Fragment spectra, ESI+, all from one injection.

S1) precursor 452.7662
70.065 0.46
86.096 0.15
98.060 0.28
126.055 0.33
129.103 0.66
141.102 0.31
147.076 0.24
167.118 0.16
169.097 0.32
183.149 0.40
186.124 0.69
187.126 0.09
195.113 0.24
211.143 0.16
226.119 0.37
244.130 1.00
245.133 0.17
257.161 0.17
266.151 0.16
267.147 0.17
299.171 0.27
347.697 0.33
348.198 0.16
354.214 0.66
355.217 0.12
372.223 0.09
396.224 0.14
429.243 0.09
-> Small ions: 147.076 C5H11N2O3+, 86.096 C5H12N+, 70.065 C4H8N+. Formula: undetermined. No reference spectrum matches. Retention 2.6 min.

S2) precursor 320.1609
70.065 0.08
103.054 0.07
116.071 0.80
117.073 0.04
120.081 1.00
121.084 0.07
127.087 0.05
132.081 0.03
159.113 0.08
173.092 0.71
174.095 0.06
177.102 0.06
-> [M+H]+ of C16H21N3O4; probably Phe-Gly-Pro, NC(Cc1ccccc1)C(=O)NCC(=O)N1CCCC1C(=O)O or a near isomer. (p = 0.74). Retention 2.7 min.
Ranked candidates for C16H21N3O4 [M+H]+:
Phe-Gly-Pro, NC(Cc1ccccc1)C(=O)NCC(=O)N1CCCC1C(=O)O (0.74)
something else (0.26)
Fragment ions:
70.065: C4H8N+
103.054: C8H7+
116.071: C5H10NO2+
120.081: C8H10N+
127.087: C6H11N2O+
159.113: C7H15N2O2+
173.092: C7H13N2O3+
177.102: C10H13N2O+

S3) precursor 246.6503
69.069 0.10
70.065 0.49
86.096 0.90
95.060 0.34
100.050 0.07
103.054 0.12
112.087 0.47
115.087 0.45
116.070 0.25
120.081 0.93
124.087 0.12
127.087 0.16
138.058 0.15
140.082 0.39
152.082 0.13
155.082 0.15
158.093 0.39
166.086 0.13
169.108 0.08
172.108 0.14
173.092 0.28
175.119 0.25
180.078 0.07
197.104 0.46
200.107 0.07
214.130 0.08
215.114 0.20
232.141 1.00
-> Formula: undetermined. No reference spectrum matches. Retention 2.7 min.

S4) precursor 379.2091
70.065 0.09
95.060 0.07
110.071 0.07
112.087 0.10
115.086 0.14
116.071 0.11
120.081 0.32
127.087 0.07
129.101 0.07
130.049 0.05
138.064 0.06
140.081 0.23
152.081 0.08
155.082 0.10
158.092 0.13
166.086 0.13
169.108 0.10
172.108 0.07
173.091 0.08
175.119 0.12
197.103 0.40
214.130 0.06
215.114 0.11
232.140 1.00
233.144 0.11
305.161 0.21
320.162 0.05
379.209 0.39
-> Tentatively Gly-Arg-Phe, NCC(=O)NC(CCCN=C(N)N)C(=O)NC(Cc1ccccc1)C(=O)O or a related isomer (C17H26N6O4, [M+H]+). Likely class: Polypeptides. (p = 0.51). Retention 2.7 min.
Ranked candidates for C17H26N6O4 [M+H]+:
Gly-Arg-Phe, NCC(=O)NC(CCCN=C(N)N)C(=O)NC(Cc1ccccc1)C(=O)O (0.51)
something else (0.49)
Fragment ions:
70.065: C4H8N+
95.060: C5H7N2+
110.071: C5H8N3+
112.087: C5H10N3+
115.086: C5H11N2O+
116.071: C5H10NO2+
120.081: C8H10N+
127.087: C6H11N2O+
130.049: C5H8NO3+
140.081: C6H10N3O+
152.081: C7H10N3O+
155.082: C7H11N2O2+
158.092: C6H12N3O2+
166.086: C9H12NO2+
169.108: C7H13N4O+
172.108: C7H14N3O2+
175.119: C6H15N4O2+
197.103: C8H13N4O2+
214.130: C8H16N5O2+
215.114: C8H15N4O3+
232.140: C8H18N5O3+
305.161: C15H21N4O3+ (loss of C2H6N2O)
320.162: C16H22N3O4+ (loss of CH5N3)
379.209: C17H27N6O4+ precursor

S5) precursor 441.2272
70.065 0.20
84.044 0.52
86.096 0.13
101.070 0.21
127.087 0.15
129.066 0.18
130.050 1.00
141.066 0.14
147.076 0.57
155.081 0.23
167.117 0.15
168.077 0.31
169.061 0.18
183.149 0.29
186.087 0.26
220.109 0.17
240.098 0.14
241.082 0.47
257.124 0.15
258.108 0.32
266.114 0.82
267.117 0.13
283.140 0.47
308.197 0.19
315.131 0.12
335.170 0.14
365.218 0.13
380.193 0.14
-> Small ions: 147.076 C5H11N2O3+, 130.050 C5H8NO3+, 101.070 C4H9N2O+, 86.096 C5H12N+, 84.044 C4H6NO+, 70.065 C4H8N+. Formula: undetermined. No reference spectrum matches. Retention 2.7 min.

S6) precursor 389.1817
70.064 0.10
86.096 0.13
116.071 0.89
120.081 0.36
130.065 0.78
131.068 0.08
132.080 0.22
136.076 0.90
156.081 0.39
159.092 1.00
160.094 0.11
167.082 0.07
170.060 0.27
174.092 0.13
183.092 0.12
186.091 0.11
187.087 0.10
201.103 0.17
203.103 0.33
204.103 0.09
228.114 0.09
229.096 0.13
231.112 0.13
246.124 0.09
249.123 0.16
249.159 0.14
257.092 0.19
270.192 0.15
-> [M+H]+ of C19H24N4O5; probably NC(Cc1c[nH]c2ccccc12)C(=O)NC(CO)C(=O)N1CCCC1C(=O)O or a near isomer. (p = 0.77). Retention 2.9 min.
Ranked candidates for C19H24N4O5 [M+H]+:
NC(Cc1c[nH]c2ccccc12)C(=O)NC(CO)C(=O)N1CCCC1C(=O)O (0.77)
something else (0.23)
Fragment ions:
70.064: C4H8N+
86.096: C5H12N+
116.071: C5H10NO2+
120.081: C8H10N+
130.065: C9H8N+
132.080: C9H10N+
136.076: C8H10NO+
156.081: C11H10N+
159.092: C10H11N2+
167.082: C8H11N2O2+
170.060: C11H8NO+
174.092: C11H12NO+
183.092: C12H11N2+
186.091: C12H12NO+
187.087: C11H11N2O+
201.103: C12H13N2O+
203.103: C8H15N2O4+
228.114: C13H14N3O+
229.096: C13H13N2O2+
231.112: C13H15N2O2+
246.124: C13H16N3O2+
249.123: C13H17N2O3+
249.159: C14H21N2O2+
257.092: C14H13N2O3+

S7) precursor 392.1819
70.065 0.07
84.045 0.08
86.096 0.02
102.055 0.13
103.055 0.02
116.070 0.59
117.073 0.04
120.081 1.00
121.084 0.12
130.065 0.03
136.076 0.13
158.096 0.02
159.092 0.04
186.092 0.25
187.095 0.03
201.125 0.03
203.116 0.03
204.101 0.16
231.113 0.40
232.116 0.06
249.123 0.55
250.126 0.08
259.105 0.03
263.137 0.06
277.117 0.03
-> [M+H]+ of C19H25N3O6; probably Glu-Phe-Pro, NC(CCC(=O)O)C(=O)NC(Cc1ccccc1)C(=O)N1CCCC1C(=O)O or a near isomer. Likely class: Carboxylic acids and derivatives. (p = 0.74). Retention 3.0 min.
Ranked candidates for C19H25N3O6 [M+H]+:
Glu-Phe-Pro, NC(CCC(=O)O)C(=O)NC(Cc1ccccc1)C(=O)N1CCCC1C(=O)O (0.74)
Phe-Glu-Pro, NC(Cc1ccccc1)C(=O)NC(CCC(=O)O)C(=O)N1CCCC1C(=O)O (0.04)
something else (0.22)
Fragment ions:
70.065: C4H8N+
84.045: C4H6NO+
102.055: C4H8NO2+
116.070: C5H10NO2+
120.081: C8H10N+
136.076: C8H10NO+
186.092: C12H12NO+
204.101: C12H14NO2+
231.113: C13H15N2O2+
249.123: C13H17N2O3+

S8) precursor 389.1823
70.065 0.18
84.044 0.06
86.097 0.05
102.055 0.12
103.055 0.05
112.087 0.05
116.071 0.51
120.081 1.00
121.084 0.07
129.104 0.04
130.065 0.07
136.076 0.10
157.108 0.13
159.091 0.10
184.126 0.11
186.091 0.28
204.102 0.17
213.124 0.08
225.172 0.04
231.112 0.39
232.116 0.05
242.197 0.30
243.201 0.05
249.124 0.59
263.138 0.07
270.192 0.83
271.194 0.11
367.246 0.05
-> Best ion formula, uncertain: C19H25N4O5+. (p = 0.56). Retention 3.0 min.
Fragment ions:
70.065: C4H8N+
84.044: C4H6NO+
86.097: C5H12N+
102.055: C4H8NO2+
103.055: C8H7+
112.087: C5H10N3+
116.071: C5H10NO2+
120.081: C8H10N+
130.065: C9H8N+
136.076: C8H10NO+
157.108: C6H13N4O+
159.091: C10H11N2+
186.091: C12H12NO+
204.102: C12H14NO2+
213.124: C10H17N2O3+
225.172: C11H21N4O+
231.112: C13H15N2O2+
249.124: C13H17N2O3+
263.138: C14H19N2O3+

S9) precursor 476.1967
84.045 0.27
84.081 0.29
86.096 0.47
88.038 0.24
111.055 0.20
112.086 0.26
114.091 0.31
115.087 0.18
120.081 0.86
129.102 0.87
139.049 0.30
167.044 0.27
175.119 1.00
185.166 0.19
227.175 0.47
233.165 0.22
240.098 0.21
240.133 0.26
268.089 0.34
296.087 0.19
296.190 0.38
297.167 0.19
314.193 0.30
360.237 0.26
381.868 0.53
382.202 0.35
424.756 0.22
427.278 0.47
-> Best ion formula, uncertain: C18H30N5O10+. The call may need more than this one scan. (p = 0.67). Retention 3.0 min.
Fragment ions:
84.045: C4H6NO+
84.081: C5H10N+
86.096: C5H12N+
111.055: C5H7N2O+
112.086: C5H10N3+
114.091: C6H12NO+
115.087: C5H11N2O+
120.081: C8H10N+
129.102: C6H13N2O+
175.119: C6H15N4O2+
185.166: C10H21N2O+
227.175: C12H23N2O2+
233.165: C14H21N2O+
240.098: C10H14N3O4+
240.133: C11H18N3O3+
268.089: C6H14N5O7+
296.087: C12H14N3O6+
296.190: C17H22N5+
297.167: C11H25N2O7+

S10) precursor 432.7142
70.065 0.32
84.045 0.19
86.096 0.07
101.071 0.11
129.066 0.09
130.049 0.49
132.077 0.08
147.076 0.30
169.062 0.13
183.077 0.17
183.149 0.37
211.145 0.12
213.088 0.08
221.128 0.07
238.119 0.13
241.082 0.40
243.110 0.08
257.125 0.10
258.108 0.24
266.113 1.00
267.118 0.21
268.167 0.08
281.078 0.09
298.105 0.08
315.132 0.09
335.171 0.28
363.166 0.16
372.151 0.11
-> Small ions: 147.076 C5H11N2O3+, 101.071 C4H9N2O+, 86.096 C5H12N+, 84.045 C4H6NO+, 70.065 C4H8N+. Formula: undetermined. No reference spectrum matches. Retention 3.0 min.

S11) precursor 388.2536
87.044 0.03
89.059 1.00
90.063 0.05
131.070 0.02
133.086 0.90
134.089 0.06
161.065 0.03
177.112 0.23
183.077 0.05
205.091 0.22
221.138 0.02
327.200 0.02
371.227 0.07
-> [M+NH4]+ of C16H34O9, probably Octaethylene glycol, OCCOCCOCCOCCOCCOCCOCCOCCO. (p = 0.87). Retention 3.0 min.
Ranked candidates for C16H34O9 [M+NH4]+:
Octaethylene glycol, OCCOCCOCCOCCOCCOCCOCCOCCO (0.87)
something else (0.13)
Fragment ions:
89.059: C4H9O2+
133.086: C6H13O3+
177.112: C8H17O4+
371.227: C16H35O9+ (loss of NH3)

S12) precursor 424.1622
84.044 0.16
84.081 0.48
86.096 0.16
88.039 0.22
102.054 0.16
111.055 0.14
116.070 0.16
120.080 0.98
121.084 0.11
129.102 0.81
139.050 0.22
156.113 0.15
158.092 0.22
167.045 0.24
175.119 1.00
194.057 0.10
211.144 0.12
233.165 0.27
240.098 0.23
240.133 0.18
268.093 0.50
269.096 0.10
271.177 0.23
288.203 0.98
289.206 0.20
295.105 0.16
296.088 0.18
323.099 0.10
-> Small ions: 139.050 C6H7N2O2+, 116.070 C5H10NO2+, 111.055 C5H7N2O+, 102.054 C4H8NO2+, 88.039 C3H6NO2+, 86.096 C5H12N+, 84.081 C5H10N+, 84.044 C4H6NO+. Formula: undetermined. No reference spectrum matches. Retention 3.1 min.

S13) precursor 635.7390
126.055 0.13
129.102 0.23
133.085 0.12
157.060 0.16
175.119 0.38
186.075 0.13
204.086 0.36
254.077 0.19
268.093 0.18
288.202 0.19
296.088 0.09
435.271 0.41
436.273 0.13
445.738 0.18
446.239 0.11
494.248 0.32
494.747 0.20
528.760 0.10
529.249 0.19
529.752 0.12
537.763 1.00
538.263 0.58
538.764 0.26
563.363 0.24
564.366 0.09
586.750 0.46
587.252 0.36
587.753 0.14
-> Mass differences fit H3PO4 to 537.763. Formula: undetermined. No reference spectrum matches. Retention 3.1 min.

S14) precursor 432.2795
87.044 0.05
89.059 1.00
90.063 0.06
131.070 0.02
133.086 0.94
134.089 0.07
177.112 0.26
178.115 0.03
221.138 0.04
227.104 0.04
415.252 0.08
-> [M+NH4]+ of C18H38O10, probably Nonaethylene glycol, OCCOCCOCCOCCOCCOCCOCCOCCOCCO. Likely class: Organooxygen compounds. (p = 0.88). Retention 3.2 min.
Ranked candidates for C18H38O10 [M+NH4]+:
Nonaethylene glycol, OCCOCCOCCOCCOCCOCCOCCOCCOCCO (0.88)
something else (0.12)
Fragment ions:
87.044: C4H7O2+
89.059: C4H9O2+
133.086: C6H13O3+
177.112: C8H17O4+
415.252: C18H39O10+ (loss of NH3)

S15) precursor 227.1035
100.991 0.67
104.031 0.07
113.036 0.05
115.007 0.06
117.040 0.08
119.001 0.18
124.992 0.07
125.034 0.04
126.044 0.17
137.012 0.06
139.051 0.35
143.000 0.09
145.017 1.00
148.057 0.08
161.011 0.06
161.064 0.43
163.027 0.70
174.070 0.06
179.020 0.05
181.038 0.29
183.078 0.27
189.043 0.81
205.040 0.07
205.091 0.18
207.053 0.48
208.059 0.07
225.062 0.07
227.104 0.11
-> Tentative formulas, best first: C10H15N2O4+ (34% of fragment height). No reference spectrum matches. Retention 3.2 min.

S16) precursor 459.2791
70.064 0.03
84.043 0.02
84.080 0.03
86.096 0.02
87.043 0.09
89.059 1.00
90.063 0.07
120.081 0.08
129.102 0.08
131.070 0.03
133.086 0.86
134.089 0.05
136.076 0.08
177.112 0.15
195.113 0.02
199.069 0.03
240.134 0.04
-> Best ion formula, uncertain: C20H43O11+. This ion alone may not settle the call. (p = 0.73). Retention 3.3 min.
Fragment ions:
87.043: C4H7O2+
89.059: C4H9O2+
133.086: C6H13O3+
177.112: C8H17O4+

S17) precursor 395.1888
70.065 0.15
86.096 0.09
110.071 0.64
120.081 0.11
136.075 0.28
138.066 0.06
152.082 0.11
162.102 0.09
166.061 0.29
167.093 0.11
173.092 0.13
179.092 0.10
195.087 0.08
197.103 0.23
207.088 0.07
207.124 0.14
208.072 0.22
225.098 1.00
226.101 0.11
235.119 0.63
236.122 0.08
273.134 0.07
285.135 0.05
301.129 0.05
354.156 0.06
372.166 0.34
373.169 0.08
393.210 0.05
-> Small ions: 120.081 C8H10N+, 86.096 C5H12N+, 70.065 C4H8N+. Formula: undetermined. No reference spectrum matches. Retention 3.4 min.

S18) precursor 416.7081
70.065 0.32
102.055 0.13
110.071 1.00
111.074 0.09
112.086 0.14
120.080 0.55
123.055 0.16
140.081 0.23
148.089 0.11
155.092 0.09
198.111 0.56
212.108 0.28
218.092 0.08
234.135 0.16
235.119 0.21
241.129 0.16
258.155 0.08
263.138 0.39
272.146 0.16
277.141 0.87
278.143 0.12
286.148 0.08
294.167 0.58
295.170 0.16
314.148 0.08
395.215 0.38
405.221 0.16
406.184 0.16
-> Small ions: 120.080 C8H10N+, 102.055 C4H8NO2+, 70.065 C4H8N+. Formula: undetermined. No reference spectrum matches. Retention 3.4 min.

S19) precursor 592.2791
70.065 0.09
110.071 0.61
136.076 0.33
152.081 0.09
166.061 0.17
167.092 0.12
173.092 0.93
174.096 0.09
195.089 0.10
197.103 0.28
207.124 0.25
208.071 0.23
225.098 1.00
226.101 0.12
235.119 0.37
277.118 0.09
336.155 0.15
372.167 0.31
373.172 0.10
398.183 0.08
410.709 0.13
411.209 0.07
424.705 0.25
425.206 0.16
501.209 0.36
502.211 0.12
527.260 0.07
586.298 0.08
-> Small ions: 70.065 C4H8N+. Formula: undetermined. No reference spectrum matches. Retention 3.4 min.

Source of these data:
Species: Homo sapiens
MS platform: maXis
Treatment: after tooth brushing
Method: Vials
Time: time point 2
Material: saliva
Extract: methanol
Project: SEED - Saliva Metabolomics
Tags: SEED, Saliva
